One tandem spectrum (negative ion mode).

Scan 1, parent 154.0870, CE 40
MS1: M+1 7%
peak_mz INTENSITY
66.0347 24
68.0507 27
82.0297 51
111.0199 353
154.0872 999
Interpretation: Tentative composition C8H12NO2-. Elutes at 4.6 min.

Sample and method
Acquired on: Thermo Q Exactive HF-X Orbitrap
Sample metadata: run type: pooled QC; method: data-dependent MS/MS, negative mode; material: Brain; chromatography: HILIC; SeQuant ZIC- pHILIC (150 x 2.1mm,5um)
Dataset: Balancing brain metabolic states during sickness and recovery sleep
